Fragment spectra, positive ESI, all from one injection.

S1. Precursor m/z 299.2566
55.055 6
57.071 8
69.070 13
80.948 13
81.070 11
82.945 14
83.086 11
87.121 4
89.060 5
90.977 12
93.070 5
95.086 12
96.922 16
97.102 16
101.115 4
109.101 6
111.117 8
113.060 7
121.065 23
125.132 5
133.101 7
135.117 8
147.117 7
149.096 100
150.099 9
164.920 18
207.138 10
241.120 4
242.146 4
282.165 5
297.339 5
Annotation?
Ion C18H35O3+, likely [M+H]+ of C18H34O3; structure open. It comes off at 273 s.
Annotated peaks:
- 55.055 C4H7+
- 57.071 C4H9+
- 69.070 C5H9+
- 81.070 C6H9+
- 83.086 C6H11+
- 93.070 C7H9+
- 95.086 C7H11+
- 97.102 C7H13+
- 109.101 C8H13+ loss of C10H22O3
- 111.117 C8H15+ loss of C10H20O3
- 113.060 C6H9O2+ loss of C12H26O
- 121.065 C8H9O+ loss of C10H26O2
- 125.132 C9H17+ loss of C9H18O3
- 133.101 C10H13+ loss of C8H22O3
- 135.117 C10H15+ loss of C8H20O3
- 147.117 C11H15+ loss of C7H20O3
- 149.096 C10H13O+ loss of C8H22O2

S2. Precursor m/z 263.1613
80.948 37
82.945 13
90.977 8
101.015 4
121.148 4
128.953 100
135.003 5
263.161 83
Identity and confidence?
Composition C14H24NaO3+; not identified further. This ion alone may not settle the call. Some main peaks are unassigned, so the spectrum may be mixed. It comes off at 268 s.

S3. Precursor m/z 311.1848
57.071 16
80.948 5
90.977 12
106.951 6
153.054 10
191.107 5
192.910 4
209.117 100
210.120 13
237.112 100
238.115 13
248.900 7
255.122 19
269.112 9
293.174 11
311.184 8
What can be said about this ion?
Ion C17H27O5+, likely [M+H]+ of C17H26O5; structure open. It comes off at 271 s.
Annotated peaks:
- 57.071 C4H9+
- 153.054 C8H9O3+ loss of C9H18O2
- 191.107 C12H15O2+ loss of C5H12O3
- 209.117 C12H17O3+ loss of C5H10O2
- 237.112 C13H17O4+ loss of C4H10O
- 255.122 C13H19O5+ loss of C4H8
- 311.184 precursor

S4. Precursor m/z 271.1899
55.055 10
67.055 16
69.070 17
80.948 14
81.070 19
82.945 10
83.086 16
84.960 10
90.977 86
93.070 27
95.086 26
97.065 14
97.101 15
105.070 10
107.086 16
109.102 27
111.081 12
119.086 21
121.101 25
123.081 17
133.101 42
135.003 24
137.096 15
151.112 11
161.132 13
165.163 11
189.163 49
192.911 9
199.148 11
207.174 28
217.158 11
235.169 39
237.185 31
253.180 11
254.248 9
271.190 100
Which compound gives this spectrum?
Ion C15H27O4+, likely [M+H]+ of C15H26O4; structure open. It comes off at 272 s.
Annotated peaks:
- 55.055 C4H7+
- 67.055 C5H7+
- 69.070 C5H9+
- 81.070 C6H9+ loss of C9H18O4
- 83.086 C6H11+ loss of C9H16O4
- 93.070 C7H9+ loss of C8H18O4
- 95.086 C7H11+ loss of C8H16O4
- 97.065 C6H9O+ loss of C9H18O3
- 97.101 C7H13+ loss of C8H14O4
- 105.070 C8H9+ loss of C7H18O4
- 107.086 C8H11+ loss of C7H16O4
- 109.102 C8H13+ loss of C7H14O4
- 111.081 C7H11O+ loss of C8H16O3
- 119.086 C9H11+ loss of C6H16O4
- 121.101 C9H13+ loss of C6H14O4
- 123.081 C8H11O+ loss of C7H16O3
- 133.101 C10H13+ loss of C5H14O4
- 137.096 C9H13O+ loss of C6H14O3
- 151.112 C10H15O+ loss of C5H12O3
- 161.132 C12H17+ loss of C3H10O4
- 165.163 C12H21+ loss of C3H6O4
- 189.163 C14H21+ loss of CH6O4
- 199.148 C15H19+ loss of H8O4
- 207.174 C14H23O+ loss of CH2O2 + H2O
- 217.158 C15H21O+ loss of 3 H2O
- 235.169 C15H23O2+ loss of 2 H2O
- 253.180 C15H25O3+ loss of H2O
- 271.190 precursor

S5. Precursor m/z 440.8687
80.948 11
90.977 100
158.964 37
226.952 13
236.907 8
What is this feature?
Likely inorganic or metal-containing ion. It comes off at 274 s.

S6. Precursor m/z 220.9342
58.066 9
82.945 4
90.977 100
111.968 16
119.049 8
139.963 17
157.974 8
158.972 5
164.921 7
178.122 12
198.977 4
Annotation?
Likely inorganic or metal-containing ion. It comes off at 270 s.

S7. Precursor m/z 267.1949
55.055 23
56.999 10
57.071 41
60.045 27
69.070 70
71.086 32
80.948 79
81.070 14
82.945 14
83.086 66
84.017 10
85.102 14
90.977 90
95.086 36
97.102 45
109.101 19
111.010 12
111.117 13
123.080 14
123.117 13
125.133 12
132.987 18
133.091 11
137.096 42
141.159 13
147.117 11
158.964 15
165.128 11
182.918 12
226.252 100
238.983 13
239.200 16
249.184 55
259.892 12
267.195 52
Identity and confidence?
Best ion formula, uncertain: C16H27O3+. It comes off at 272 s.
Annotated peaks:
- 55.055 C4H7+
- 57.071 C4H9+
- 69.070 C5H9+ loss of C11H18O3
- 71.086 C5H11+ loss of C11H16O3
- 81.070 C6H9+ loss of C10H18O3
- 83.086 C6H11+ loss of C10H16O3
- 85.102 C6H13+ loss of C10H14O3
- 95.086 C7H11+ loss of C9H16O3
- 97.102 C7H13+ loss of C9H14O3
- 109.101 C8H13+ loss of C8H14O3
- 111.117 C8H15+ loss of C8H12O3
- 123.080 C8H11O+ loss of C8H16O2
- 123.117 C9H15+ loss of C7H12O3
- 125.133 C9H17+ loss of C7H10O3
- 137.096 C9H13O+ loss of C7H14O2
- 147.117 C11H15+ loss of C5H12O3
- 165.128 C11H17O+ loss of C5H10O2
- 239.200 C15H27O2+ loss of CO
- 249.184 C16H25O2+ loss of H2O
- 267.195 precursor

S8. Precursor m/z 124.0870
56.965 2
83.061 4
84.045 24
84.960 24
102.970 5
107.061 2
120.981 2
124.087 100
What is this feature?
Best ion formula, uncertain: C6H10N3+. This spectrum alone may not be enough to confirm it. It comes off at 268 s.

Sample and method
Source: Homo sapiens
Acquired on: Q Exactive
Sample metadata: material: blood plasma
Project: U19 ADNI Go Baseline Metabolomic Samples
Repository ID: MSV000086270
